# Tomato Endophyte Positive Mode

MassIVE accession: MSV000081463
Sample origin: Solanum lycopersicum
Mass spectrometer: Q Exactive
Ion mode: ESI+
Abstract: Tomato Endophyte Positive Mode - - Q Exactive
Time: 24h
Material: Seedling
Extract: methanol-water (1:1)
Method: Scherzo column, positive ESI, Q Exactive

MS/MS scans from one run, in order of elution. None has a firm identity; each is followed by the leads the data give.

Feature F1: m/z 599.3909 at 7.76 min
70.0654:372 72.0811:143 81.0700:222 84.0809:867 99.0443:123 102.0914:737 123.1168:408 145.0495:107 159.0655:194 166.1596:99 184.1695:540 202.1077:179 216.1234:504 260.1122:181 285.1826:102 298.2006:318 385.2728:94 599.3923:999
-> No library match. Ranked ion formulas (unconfirmed): C31H55N2O9+, score 0.22. Small ions: 166.1596 C11H20N+, 159.0655 C7H11O4+, 123.1168 C9H15+, 102.0914 C5H12NO+, 99.0443 C5H7O2+, 84.0809 C5H10N+, 81.0700 C6H9+, 72.0811 C4H10N+, 70.0654 C4H8N+. Possible markers: 84.0809 (lysine or pipecolate immonium), 70.0654 (proline immonium).

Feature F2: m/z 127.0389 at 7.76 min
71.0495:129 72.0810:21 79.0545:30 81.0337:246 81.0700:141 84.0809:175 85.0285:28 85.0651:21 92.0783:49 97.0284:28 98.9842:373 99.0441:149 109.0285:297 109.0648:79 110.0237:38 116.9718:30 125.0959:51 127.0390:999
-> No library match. No formula scored well. Precursor loses H2O to 109.0285, CO to 99.0441, CH2O2 to 81.0337. Small ions: 109.0285 C6H5O2+, 99.0441 C5H7O2+, 97.0284 C5H5O2+, 85.0285 C4H5O2+, 81.0337 C5H5O+, 79.0545 C6H7+, 71.0495 C4H7O+.

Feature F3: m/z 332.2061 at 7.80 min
70.0654:96[C4H8N+] 72.0810:97[C4H10N+] 84.0444:49[C4H6NO+] 84.0809:124[C5H10N+] 86.0965:258[C5H12N+] 95.0491:114[C6H7O+] 97.0284:81[C5H5O2+] 120.0808:68[C8H10N+] 156.1382:165[C9H18NO+] 173.1280:100 174.1488:208[C9H20NO2+] 200.1644:55[C11H22NO2+] 212.1648:65[C12H22NO2+] 272.1851:98[C14H26NO4+] 278.1757:52[C16H24NO3+] 296.1855:97[C16H26NO4+] 314.1952:191[C16H28NO5+] 332.2066:999[C16H30NO6+ (precursor)]
-> The ion is C16H30NO6+. This scan alone may not settle the call.

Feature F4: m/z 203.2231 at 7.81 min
72.0810:47[C4H10N+] 84.0809:195[C5H10N+] 112.1120:999 129.1385:807[C7H17N2+ (piece *CCCCNCCCN)] 203.2231:100[C10H27N4+ (precursor)]
-> [M+H]+ of C10H26N4: Spermine, NCCCNCCCCNCCCN.
Candidates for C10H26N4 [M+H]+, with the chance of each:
Spermine, NCCCNCCCCNCCCN: 93%
not listed: 7%

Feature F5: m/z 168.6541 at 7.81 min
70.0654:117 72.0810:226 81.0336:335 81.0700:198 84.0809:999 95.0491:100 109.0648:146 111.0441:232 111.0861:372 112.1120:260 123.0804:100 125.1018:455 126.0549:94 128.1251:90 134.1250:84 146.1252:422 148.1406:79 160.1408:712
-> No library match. No formula scored well.

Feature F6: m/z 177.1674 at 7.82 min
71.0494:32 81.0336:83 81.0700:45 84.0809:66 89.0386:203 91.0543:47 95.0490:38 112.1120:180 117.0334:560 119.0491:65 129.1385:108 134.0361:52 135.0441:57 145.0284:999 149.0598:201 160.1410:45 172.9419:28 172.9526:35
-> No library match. No formula scored well.

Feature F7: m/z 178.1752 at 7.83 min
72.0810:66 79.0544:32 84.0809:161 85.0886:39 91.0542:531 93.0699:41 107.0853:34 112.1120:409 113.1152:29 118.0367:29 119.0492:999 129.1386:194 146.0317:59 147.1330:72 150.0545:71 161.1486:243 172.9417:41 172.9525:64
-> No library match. No formula scored well. Precursor loses NH3 to 161.1486.

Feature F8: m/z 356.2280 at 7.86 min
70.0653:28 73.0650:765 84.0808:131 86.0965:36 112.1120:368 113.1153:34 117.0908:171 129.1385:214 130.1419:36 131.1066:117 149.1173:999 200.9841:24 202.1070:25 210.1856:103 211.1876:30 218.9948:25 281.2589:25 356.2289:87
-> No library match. Ranked ion formulas (unconfirmed): C15H34NO8+, score 0.49. Small ions: 149.1173 C7H17O3+, 131.1066 C7H15O2+, 129.1385 C7H17N2+, 117.0908 C6H13O2+, 112.1120 C7H14N+, 84.0808 C5H10N+, 73.0650 C4H9O+.

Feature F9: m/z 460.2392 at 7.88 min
73.0286:133[C3H5O2+] 73.0650:999[C4H9O+] 81.0700:88[C6H9+] 84.0808:89 85.0285:213[C4H5O2+] 86.0965:68 97.0284:165[C5H5O2+] 99.0440:90[C5H7O2+] 102.0914:56 115.0389:79[C5H7O3+] 123.1168:152[C9H15+] 127.0389:80[C6H7O3+] 131.1067:157[C7H15O2+] 133.0493:57[C5H9O4+] 145.0495:223[C6H9O4+] 149.1172:631[C7H17O3+] 202.1073:375[C9H16NO4+] 260.1127:195
-> Tentative composition C18H38NO12+.

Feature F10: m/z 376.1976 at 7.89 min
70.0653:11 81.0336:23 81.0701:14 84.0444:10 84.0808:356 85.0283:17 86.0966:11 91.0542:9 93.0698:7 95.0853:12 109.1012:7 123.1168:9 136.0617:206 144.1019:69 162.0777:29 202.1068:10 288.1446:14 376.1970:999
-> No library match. Ranked ion formulas (unconfirmed): C18H26N5O4+, score 0.44. Small ions: 162.0777 C7H8N5+, 144.1019 C7H14NO2+, 136.0617 C5H6N5+, 84.0808 C5H10N+, 81.0336 C5H5O+. Possible markers: 136.0617 (protonated adenine), 84.0808 (lysine or pipecolate immonium).

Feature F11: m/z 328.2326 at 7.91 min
70.0654:136 73.0650:183[C4H9O+] 81.0700:192[C6H9+] 84.0809:999 86.0965:99 89.0597:108[C4H9O2+] 99.0440:106[C5H7O2+] 120.0807:98 123.1167:250[C9H15+] 128.1069:195 133.0858:94[C6H13O3+] 143.0941:188 145.0496:220[C6H9O4+] 184.1695:335[C11H22NO+] 202.1072:382 216.1232:106 283.1747:136[C12H27O7+] 284.2691:202
-> Tentative composition C14H34NO7+. Likely class: Organooxygen compounds. This scan alone may not settle the call.

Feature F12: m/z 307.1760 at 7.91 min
72.0810:26 84.0808:344[C5H10N+] 91.0542:29 98.0963:69[C6H12N+] 114.1026:136[C5H12N3+] 115.0865:43[C5H11N2O+] 117.0332:40 119.0491:151[C8H7O+] 130.0862:407[C6H12NO2+] 131.1292:35 145.0284:308[C9H5O2+] 147.0440:999[C9H7O2+] 161.1284:970[C7H17N2O2+] 177.0545:946[C10H9O3+] 247.1437:40 248.1276:40 290.1490:75[C15H20N3O3+] 307.1752:530[C15H23N4O3+ (precursor)]
-> Tentatively Feruloyl agmatine, COc1cc(C=CC(=O)NCCCCNC(=N)N)ccc1O (C15H22N4O3, [M+H]+).
Candidates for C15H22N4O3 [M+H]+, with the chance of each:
Feruloyl agmatine, COc1cc(C=CC(=O)NCCCCNC(=N)N)ccc1O: 67%
COc1cc(C=CC(=O)NC(N)=NCCCCN)ccc1O: 6%
not listed: 27%

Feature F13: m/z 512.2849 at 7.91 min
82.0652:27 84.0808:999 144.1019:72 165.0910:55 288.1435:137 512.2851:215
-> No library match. Ranked ion formulas (unconfirmed): C26H42NO9+, score 0.84. Under C26H42NO9+: fragment formulas: 288.1435 C13H22NO6+, 165.0910 C10H13O2+.

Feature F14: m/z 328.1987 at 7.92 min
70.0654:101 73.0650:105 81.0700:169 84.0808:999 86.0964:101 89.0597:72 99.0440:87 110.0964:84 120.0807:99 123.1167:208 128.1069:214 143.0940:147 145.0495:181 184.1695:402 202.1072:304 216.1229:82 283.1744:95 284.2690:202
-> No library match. No formula scored well. Small ions: 128.1069 C7H14NO+, 123.1167 C9H15+, 120.0807 C8H10N+, 110.0964 C7H12N+, 99.0440 C5H7O2+, 89.0597 C4H9O2+, 86.0964 C5H12N+, 84.0808 C5H10N+, 81.0700 C6H9+, 73.0650 C4H9O+, 70.0654 C4H8N+. Possible markers: 84.0808 (lysine or pipecolate immonium).

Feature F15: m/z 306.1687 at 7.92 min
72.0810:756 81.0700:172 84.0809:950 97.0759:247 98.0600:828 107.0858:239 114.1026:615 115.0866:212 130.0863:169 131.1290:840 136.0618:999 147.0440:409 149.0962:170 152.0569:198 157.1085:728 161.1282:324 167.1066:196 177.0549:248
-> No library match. No formula scored well. Small ions: 157.1085 C6H13N4O+, 149.0962 C10H13O+, 136.0618 C5H6N5+, 131.1290 C5H15N4+, 130.0863 C6H12NO2+, 115.0866 C5H11N2O+, 114.1026 C5H12N3+, 107.0858 C8H11+, 98.0600 C5H8NO+, 97.0759 C5H9N2+, 84.0809 C5H10N+, 81.0700 C6H9+, 72.0810 C4H10N+. Possible markers: 136.0618 (protonated adenine), 84.0809 (lysine or pipecolate immonium).

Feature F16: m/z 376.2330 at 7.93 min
84.0808:999[C5H10N+] 85.0284:26 136.0616:23 144.1019:196[C7H14NO2+] 288.1434:22 376.2338:368[C18H34NO7+ (precursor)]
-> Tentative composition C18H34NO7+.

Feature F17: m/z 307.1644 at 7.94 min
84.0808:361[C5H10N+] 91.0541:39 98.0964:67[C6H12N+] 114.1026:115 115.0864:35 116.1068:38 117.0335:34 119.0490:146[C8H7O+] 130.0862:404[C6H12NO2+] 131.1292:23 144.1016:24 145.0283:265[C9H5O2+] 147.0439:999[C9H7O2+] 161.1284:992[C7H17N2O2+] 177.0545:772[C10H9O3+] 247.1436:30 248.1279:30 290.1496:72
-> Ion C16H23N2O4+, likely [M+H]+ of C16H22N2O4; structure open. This scan alone may not settle the call.

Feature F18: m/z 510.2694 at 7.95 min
82.0653:23 84.0809:999[C5H10N+] 144.1019:64[C7H14NO2+] 165.0909:32 288.1435:131[C13H22NO6+] 510.2697:222[C26H40NO9+ (precursor)]
-> Tentative composition C26H40NO9+. Another ion of the same compound would help confirm this.

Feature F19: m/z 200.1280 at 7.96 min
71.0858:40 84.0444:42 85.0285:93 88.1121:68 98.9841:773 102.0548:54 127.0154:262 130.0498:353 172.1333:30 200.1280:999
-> The ion is C10H18NO3+. Another ion of the same compound would help confirm this.

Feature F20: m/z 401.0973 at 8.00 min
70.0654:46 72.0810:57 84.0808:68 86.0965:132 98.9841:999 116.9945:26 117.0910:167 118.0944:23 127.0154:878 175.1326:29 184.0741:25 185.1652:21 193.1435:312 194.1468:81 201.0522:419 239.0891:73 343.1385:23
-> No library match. No formula scored well. Small ions: 117.0910 C6H13O2+, 86.0965 C5H12N+, 84.0808 C5H10N+, 72.0810 C4H10N+.

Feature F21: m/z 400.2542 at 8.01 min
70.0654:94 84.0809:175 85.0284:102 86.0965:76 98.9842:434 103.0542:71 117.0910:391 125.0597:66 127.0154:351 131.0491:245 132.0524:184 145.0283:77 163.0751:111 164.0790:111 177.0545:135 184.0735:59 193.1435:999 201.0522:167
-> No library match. No formula scored well. Small ions: 125.0597 C7H9O2+, 117.0910 C6H13O2+, 103.0542 C8H7+, 86.0965 C5H12N+, 85.0284 C4H5O2+, 84.0809 C5H10N+, 70.0654 C4H8N+. Possible markers: 84.0809 (lysine or pipecolate immonium).

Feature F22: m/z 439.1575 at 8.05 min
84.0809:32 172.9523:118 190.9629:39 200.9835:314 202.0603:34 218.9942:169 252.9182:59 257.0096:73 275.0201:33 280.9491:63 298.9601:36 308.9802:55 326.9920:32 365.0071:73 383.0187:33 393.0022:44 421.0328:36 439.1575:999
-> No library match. No formula scored well. Small ions: 84.0809 C5H10N+.

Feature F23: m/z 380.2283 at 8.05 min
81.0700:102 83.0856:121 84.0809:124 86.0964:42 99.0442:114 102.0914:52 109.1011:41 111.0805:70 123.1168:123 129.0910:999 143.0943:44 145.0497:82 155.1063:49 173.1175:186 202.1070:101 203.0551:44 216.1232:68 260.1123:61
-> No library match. Ranked ion formulas (unconfirmed): C17H34NO8+, score 0.74. Under C17H34NO8+: assigned ions: 216.1232 C10H18NO4+, 203.0551 C8H11O6+, 202.1070 C9H16NO4+, 173.1175 C9H17O3+, 155.1063 C9H15O2+, 145.0497 C6H9O4+, 129.0910 C7H13O2+, 123.1168 C9H15+, 111.0805 C7H11O+, 109.1011 C8H13+, 99.0442 C5H7O2+, 83.0856 C6H11+, 81.0700 C6H9+.

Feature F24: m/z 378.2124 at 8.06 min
70.0655:75 81.0699:96[C6H9+] 84.0809:82 86.0965:81 107.0854:79[C8H11+] 109.0647:106[C7H9O+] 109.1013:54[C8H13+] 111.0441:349[C6H7O2+] 125.0960:78[C8H13O+] 127.0753:387[C7H11O2+] 129.0911:113[C7H13O2+] 135.0805:66[C9H11O+] 153.0910:238[C9H13O2+] 171.1015:999[C9H15O3+] 200.9832:58 201.1234:66 202.1073:51[C9H16NO4+] 360.2023:51[C17H30NO7+]
-> Tentative composition C17H32NO8+. This spectrum alone may not be enough to confirm it.

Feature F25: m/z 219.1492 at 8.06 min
72.0810:129[C4H10N+] 103.0542:115[C8H7+] 131.0492:999[C9H7O+] 131.0856:29 135.0801:22 154.9419:20 159.1169:32 172.9534:98 173.1324:22 174.0673:31 189.0912:45 190.9668:32 201.0910:21 201.1274:24 202.1226:469[C13H16NO+] 219.1519:130
-> Tentatively Cinnamoyl putrescin, NCCCCNC(=O)C=Cc1ccccc1 (C13H18N2O, [M+H]+).
Candidates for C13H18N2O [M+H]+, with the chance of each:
Cinnamoyl putrescin, NCCCCNC(=O)C=Cc1ccccc1: 66%
not listed: 34%
